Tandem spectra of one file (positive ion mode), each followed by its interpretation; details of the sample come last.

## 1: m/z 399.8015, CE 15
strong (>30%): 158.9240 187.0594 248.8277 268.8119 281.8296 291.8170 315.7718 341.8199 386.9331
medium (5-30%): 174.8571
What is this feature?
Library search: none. Formula: undetermined. The spectrum may be mixed. It comes off at 1057 s.

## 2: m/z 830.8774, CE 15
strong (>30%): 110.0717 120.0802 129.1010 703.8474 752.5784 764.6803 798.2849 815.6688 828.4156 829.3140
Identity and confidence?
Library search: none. Formula: undetermined. The spectrum may be mixed. It comes off at 962 s.

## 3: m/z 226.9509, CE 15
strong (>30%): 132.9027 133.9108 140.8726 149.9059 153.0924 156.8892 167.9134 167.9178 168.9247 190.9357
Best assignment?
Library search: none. Formula: undetermined. The spectrum may be mixed. It comes off at 1479 s.

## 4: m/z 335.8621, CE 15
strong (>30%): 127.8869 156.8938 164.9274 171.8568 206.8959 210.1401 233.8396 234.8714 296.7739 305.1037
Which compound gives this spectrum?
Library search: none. Formula: undetermined. The spectrum may be mixed. It comes off at 1129 s.

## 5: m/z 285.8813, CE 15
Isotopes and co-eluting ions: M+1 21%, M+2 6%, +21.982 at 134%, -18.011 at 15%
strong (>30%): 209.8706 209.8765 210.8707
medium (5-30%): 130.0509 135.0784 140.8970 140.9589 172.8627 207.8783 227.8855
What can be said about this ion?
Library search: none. Formula: undetermined. It comes off at 1218 s.

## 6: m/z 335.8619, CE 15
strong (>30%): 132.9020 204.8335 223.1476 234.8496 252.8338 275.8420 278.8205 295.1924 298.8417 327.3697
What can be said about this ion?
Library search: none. Formula: undetermined. Neutral losses: C2H4O2 to 275.8420. The spectrum may be mixed. It comes off at 1025 s.

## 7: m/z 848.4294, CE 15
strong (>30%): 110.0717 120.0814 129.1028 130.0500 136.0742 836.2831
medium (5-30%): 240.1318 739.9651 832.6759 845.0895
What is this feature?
Peaks explained: 130.0500 C5H8NO3+, 129.1028 C6H13N2O+, 120.0814 C8H10N+, 110.0717 C5H8N3+. Tentative composition C47H58N7O8+. Some main peaks are unassigned, so the spectrum may be mixed. The spectrum may be mixed. It comes off at 957 s.

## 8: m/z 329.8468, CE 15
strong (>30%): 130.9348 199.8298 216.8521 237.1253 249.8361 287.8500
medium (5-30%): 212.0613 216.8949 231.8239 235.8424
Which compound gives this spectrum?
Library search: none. Formula: undetermined. The spectrum may be mixed. It comes off at 1116 s.

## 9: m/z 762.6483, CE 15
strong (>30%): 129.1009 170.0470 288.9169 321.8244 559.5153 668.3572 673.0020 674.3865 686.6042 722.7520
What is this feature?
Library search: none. Formula: undetermined. The spectrum may be mixed. It comes off at 979 s.

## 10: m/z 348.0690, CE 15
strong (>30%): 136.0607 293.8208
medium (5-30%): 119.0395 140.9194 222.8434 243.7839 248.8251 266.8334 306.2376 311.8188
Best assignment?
Tentative composition C10H15N5O7P+. The call may need more than this one scan. Some main peaks are unassigned, so the spectrum may be mixed. The spectrum may be mixed. It comes off at 1332 s.

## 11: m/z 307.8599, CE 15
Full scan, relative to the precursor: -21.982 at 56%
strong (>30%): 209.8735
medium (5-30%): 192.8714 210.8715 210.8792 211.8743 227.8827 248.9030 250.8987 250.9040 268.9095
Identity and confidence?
Reads as inorganic or metal-containing ion. (p = 0.80). It comes off at 1328 s.

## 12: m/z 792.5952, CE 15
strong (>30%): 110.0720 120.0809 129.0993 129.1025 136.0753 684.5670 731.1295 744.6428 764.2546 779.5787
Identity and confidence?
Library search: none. Formula: undetermined. Fragments with one fitting formula: 120.0809 C8H10N+. Commonly read as 120.0809 (phenylalanine immonium), though other structures fit. The spectrum may be mixed. It comes off at 965 s.

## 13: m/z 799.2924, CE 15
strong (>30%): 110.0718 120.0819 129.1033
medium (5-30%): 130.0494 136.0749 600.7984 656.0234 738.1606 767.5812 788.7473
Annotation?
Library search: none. Formula: undetermined. Fragments with one fitting formula: 129.1033 C6H13N2O+, 120.0819 C8H10N+. Commonly read as 120.0819 (phenylalanine immonium), though other structures fit. The spectrum may be mixed. It comes off at 963 s.

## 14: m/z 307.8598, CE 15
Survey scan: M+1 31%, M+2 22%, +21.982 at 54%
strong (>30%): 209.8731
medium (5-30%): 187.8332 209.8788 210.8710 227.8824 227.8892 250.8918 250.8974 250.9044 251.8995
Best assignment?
Reads as inorganic or metal-containing ion. This scan alone may not settle the call. (p = 0.78). It comes off at 1367 s.

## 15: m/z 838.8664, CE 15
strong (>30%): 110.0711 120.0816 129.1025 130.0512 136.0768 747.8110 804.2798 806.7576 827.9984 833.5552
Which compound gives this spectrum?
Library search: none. Formula: undetermined. Neutral losses: C3H9NO2 to 747.8110. Fragments with one fitting formula: 136.0768 C8H10NO+, 120.0816 C8H10N+. Commonly read as 136.0768 (tyrosine immonium), 120.0816 (phenylalanine immonium), though other structures fit. The spectrum may be mixed. It comes off at 961 s.

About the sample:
Instrument: Waters SYNAPT G2-S
